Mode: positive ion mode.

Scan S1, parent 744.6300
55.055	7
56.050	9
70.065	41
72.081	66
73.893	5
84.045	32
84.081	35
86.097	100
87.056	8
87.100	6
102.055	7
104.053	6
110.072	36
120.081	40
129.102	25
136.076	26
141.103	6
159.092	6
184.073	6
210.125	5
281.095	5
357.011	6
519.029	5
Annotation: Low-mass fragments fit 159.092 C10H11N2+, 141.103 C7H13N2O+, 136.076 C8H10NO+, 129.102 C6H13N2O+, 120.081 C8H10N+, 110.072 C5H8N3+, 102.055 C4H8NO2+, 87.056 C3H7N2O+, 86.097 C5H12N+, 84.081 C5H10N+, 84.045 C4H6NO+, 72.081 C4H10N+, 70.065 C4H8N+, 56.050 C3H6N+, 55.055 C4H7+. Retention 417 s.

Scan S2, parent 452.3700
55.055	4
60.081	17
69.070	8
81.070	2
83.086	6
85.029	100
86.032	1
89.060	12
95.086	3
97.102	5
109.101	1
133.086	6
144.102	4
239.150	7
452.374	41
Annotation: Low-mass fragments fit 133.086 C6H13O3+, 89.060 C4H9O2+, 85.029 C4H5O2+, 83.086 C6H11+, 69.070 C5H9+, 60.081 C3H10N+. Retention 420 s.

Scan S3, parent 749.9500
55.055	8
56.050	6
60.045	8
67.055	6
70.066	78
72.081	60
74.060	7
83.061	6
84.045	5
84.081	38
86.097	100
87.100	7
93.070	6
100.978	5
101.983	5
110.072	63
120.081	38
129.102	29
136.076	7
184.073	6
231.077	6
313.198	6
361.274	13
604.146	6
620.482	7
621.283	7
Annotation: Low-mass fragments fit 136.076 C8H10NO+, 129.102 C6H13N2O+, 120.081 C8H10N+, 110.072 C5H8N3+, 93.070 C7H9+, 86.097 C5H12N+, 84.081 C5H10N+, 84.045 C4H6NO+, 83.061 C4H7N2+, 74.060 C3H8NO+, 72.081 C4H10N+, 70.066 C4H8N+, 67.055 C5H7+, 60.045 C2H6NO+, 56.050 C3H6N+, 55.055 C4H7+. Retention 426 s.

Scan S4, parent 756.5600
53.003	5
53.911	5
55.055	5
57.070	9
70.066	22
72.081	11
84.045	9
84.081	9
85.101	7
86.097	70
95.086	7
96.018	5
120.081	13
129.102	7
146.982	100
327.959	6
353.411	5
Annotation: Low-mass fragments fit 129.102 C6H13N2O+, 120.081 C8H10N+, 95.086 C7H11+, 86.097 C5H12N+, 85.101 C6H13+, 84.081 C5H10N+, 84.045 C4H6NO+, 72.081 C4H10N+, 70.066 C4H8N+, 57.070 C4H9+, 55.055 C4H7+. Retention 427 s.

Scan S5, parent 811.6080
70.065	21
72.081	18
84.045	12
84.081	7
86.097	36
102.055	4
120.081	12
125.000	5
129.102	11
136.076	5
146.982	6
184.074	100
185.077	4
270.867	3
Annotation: A weak lead: PC 38:4, C46H84NO8P, [M+H]+. What was isolated is the M+1 isotope of that ion. Retention 429 s.

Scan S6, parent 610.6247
74.097	100	C4H12N+
122.926	6
282.278	11
283.263	21	C18H35O2+
445.040	7
Annotation: Tentative composition C38H80N3O2+. This ion alone may not settle the call. Retention 666 s.

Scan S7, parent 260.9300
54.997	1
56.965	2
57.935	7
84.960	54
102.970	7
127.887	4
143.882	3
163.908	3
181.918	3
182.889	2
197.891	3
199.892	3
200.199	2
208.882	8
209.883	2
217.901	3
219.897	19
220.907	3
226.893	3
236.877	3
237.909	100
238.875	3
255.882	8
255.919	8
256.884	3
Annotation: Likely inorganic or metal-containing ion. Retention 719 s.

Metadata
Species: Mus musculus
MS platform: Q Exactive
Preparation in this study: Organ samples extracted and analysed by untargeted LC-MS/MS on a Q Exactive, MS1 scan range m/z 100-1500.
Run details: sex: female
Title: ABX 3D Mouse Plates 22-28
